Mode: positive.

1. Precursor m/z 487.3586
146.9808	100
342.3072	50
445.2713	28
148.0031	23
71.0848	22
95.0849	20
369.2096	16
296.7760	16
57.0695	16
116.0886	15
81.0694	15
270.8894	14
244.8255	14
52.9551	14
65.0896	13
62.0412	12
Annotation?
Best ion formula, uncertain: C25H52NaO7+. Another ion of the same compound would help confirm this. Some main peaks are unassigned, so the spectrum may be mixed. Retention 814 s.

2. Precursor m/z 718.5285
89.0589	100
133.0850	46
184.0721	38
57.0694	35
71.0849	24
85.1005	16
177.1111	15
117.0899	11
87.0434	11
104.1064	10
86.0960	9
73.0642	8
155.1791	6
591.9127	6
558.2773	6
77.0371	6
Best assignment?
Fragments with one fitting formula: 133.0850 C6H13O3+, 117.0899 C6H13O2+, 104.1064 C5H14NO+, 89.0589 C4H9O2+, 87.0434 C4H7O2+, 86.0960 C5H12N+, 85.1005 C6H13+, 73.0642 C4H9O+, 71.0849 C5H11+, 57.0694 C4H9+. Retention 789 s.

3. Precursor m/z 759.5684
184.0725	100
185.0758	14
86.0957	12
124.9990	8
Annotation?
A weak lead: PC 34:2, C42H80NO8P, [M+H]+. What was isolated is the M+1 isotope of that ion. Retention 794 s.

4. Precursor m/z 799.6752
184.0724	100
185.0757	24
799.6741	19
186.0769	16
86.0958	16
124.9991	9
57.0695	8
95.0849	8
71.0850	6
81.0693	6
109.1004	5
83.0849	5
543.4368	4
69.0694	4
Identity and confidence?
Fragments with one fitting formula: 95.0849 C7H11+, 86.0958 C5H12N+, 81.0693 C6H9+, 71.0850 C5H11+, 57.0695 C4H9+. Retention 812 s.

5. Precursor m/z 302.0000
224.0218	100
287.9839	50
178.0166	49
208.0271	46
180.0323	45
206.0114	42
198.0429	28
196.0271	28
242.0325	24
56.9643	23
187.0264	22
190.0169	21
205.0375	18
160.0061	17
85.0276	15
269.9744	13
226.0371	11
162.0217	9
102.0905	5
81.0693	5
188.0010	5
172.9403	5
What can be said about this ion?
Probably not a sample metabolite as such: calcium adduct ion, CaC9H12NO6S+. Retention 388 s.

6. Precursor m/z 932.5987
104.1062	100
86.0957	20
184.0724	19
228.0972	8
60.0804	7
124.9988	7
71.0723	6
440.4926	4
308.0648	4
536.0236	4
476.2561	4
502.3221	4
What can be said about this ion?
Fragments with one fitting formula: 104.1062 C5H14NO+, 86.0957 C5H12N+, 60.0804 C3H10N+. Retention 795 s.

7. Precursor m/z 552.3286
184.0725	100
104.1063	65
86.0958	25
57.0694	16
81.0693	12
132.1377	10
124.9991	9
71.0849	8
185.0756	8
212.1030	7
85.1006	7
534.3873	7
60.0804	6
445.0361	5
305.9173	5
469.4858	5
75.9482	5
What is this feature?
A weak lead: LPC 18:2;O2, C26H50NO9P, [M+H]+. Retention 821 s.
Fragment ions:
57.0694 = C4H9+
60.0804 = C3H10N+
71.0849 = C5H11+
81.0693 = C6H9+
85.1006 = C6H13+
86.0958 = C5H12N+
104.1063 = C5H14NO+
124.9991 = C2H6O4P+
132.1377 = C7H18NO+
184.0725 = C5H15NO4P+
212.1030 = C7H19NO4P+

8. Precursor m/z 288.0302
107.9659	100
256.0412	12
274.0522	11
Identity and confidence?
Precursor loses C6H12O6 to 107.9659. Retention 365 s.

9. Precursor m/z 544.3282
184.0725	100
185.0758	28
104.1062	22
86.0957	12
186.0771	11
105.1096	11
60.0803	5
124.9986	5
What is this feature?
A weak lead: LPC 20:5 or its isomer PC O-20:5, C28H48NO7P, [M+H]+. What was isolated is the M+2 isotope of that ion. Retention 775 s.

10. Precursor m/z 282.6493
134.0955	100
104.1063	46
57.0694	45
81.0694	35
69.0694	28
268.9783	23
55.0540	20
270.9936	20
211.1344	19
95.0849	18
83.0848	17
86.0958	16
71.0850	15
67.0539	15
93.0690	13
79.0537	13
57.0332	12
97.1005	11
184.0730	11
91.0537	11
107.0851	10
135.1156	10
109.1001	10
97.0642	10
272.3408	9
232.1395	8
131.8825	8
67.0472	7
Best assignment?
Fragments with one fitting formula: 81.0694 C6H9+, 79.0537 C6H7+, 71.0850 C5H11+, 69.0694 C5H9+, 67.0539 C5H7+, 57.0694 C4H9+, 57.0332 C3H5O+, 55.0540 C4H7+. Retention 775 s.

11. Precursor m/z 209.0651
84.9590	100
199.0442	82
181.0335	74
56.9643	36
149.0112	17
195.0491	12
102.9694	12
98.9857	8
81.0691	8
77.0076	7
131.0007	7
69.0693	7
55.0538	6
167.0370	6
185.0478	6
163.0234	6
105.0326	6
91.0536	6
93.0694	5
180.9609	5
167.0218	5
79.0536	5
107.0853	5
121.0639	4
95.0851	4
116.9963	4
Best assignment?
Precursor loses C2H4 to 181.0335. Retention 675 s.

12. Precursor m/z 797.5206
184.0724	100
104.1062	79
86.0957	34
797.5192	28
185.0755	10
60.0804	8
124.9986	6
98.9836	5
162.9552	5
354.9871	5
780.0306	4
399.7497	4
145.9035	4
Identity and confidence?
Fragments with one fitting formula: 104.1062 C5H14NO+, 86.0957 C5H12N+, 60.0804 C3H10N+. Retention 780 s.

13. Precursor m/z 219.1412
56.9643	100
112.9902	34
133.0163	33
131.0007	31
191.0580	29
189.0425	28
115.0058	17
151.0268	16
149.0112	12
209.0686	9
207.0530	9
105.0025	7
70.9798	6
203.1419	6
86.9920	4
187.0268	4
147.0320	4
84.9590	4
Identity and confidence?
Best ion formula, uncertain: C10H20NO4+. What was isolated is the M+1 isotope of that ion. Retention 383 s.

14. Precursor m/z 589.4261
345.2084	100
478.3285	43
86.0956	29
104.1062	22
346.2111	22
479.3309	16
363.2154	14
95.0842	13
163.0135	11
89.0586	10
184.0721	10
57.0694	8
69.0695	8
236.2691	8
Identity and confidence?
Fragments with one fitting formula: 104.1062 C5H14NO+, 89.0586 C4H9O2+, 86.0956 C5H12N+, 69.0695 C5H9+, 57.0694 C4H9+. Retention 822 s.

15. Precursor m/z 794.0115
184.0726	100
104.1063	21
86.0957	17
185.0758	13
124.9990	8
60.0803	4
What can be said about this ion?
Fragments with one fitting formula: 104.1063 C5H14NO+, 86.0957 C5H12N+. Retention 799 s.

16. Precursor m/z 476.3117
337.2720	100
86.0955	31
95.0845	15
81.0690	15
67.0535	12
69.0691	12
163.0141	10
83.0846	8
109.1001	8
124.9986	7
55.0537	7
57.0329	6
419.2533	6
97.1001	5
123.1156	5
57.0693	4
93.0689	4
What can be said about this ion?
Best ion formula, uncertain: C24H47NO6P+. Retention 780 s.
Fragment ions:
55.0537 = C4H7+
57.0329 = C3H5O+
57.0693 = C4H9+
67.0535 = C5H7+
69.0691 = C5H9+
81.0690 = C6H9+
83.0846 = C6H11+
86.0955 = C5H12N+
93.0689 = C7H9+
95.0845 = C7H11+
97.1001 = C7H13+
109.1001 = C8H13+
123.1156 = C9H15+
124.9986 = C2H6O4P+
163.0141 = C5H8O4P+
337.2720 = C21H37O3+
419.2533 = C21H40O6P+ (C3H7N lost)

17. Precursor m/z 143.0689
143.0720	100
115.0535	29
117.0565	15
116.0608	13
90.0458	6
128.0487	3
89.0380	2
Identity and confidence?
Not annotated. Retention 395 s.

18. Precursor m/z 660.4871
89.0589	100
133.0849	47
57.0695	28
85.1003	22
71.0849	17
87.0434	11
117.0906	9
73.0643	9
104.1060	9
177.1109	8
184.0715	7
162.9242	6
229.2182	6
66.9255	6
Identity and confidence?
[M+NH4]+ of C32H66O12; a weak lead is CCCCCCCCCCOCCOCCOCCOCCOCCOCCOCCOCCOCCOCCOCCO or something close to it. Class: Organooxygen compounds. Retention 781 s.
Structure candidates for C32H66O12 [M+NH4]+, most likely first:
CCCCCCCCCCOCCOCCOCCOCCOCCOCCOCCOCCOCCOCCOCCO (0.60)
something else (0.40)
Fragment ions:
57.0695 = C4H9+
71.0849 = C5H11+
73.0643 = C4H9O+
85.1003 = C6H13+
87.0434 = C4H7O2+
89.0589 = C4H9O2+
117.0906 = C6H13O2+
133.0849 = C6H13O3+
177.1109 = C8H17O4+

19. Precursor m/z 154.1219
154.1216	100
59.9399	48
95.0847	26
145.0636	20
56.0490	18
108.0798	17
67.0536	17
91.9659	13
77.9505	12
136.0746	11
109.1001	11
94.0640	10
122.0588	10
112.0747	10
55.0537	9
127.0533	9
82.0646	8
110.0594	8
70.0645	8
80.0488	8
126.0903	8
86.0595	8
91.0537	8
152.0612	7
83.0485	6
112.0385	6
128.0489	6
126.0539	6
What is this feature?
Likely formula C9H15NO ([M+H]+, ion C9H16NO+). Retention 736 s.
Structure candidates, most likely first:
gabapentin, NCC1(CC(=O)O)CCCCC1 as [M+H-H2O]+ (0.09)
Gabapentin-lactam, O=C1CC2(CCCCC2)CN1 as [M+H]+ (0.06)
something else (0.85)
Fragment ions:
55.0537 = C4H7+ (C5H9NO lost)
56.0490 = C3H6N+ (C6H10O lost)
67.0536 = C5H7+ (C4H9NO lost)
70.0645 = C4H8N+ (C5H8O lost)
80.0488 = C5H6N+ (C4H10O lost)
82.0646 = C5H8N+ (C4H8O lost)
83.0485 = C5H7O+ (C4H9N lost)
86.0595 = C4H8NO+ (C5H8 lost)
91.0537 = C7H7+ (C2H9NO lost)
94.0640 = C6H8N+ (C3H8O lost)
95.0847 = C7H11+ (C2H5NO lost)
108.0798 = C7H10N+ (C2H6O lost)
109.1001 = C8H13+ (CH3NO lost)
110.0594 = C6H8NO+ (C3H8 lost)
112.0747 = C6H10NO+ (C3H6 lost)
126.0903 = C7H12NO+ (C2H4 lost)
154.1216 = C9H16NO+ precursor

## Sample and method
Species: Homo sapiens
Mass spectrometer: Orbitrap Fusion Lumos
Run details: extract: cold ethanol protein precipitation; material: plasma (NIST RM 8231 suite); group: suite 2 material B; method: C18 HSS T3, positive mode
Dataset: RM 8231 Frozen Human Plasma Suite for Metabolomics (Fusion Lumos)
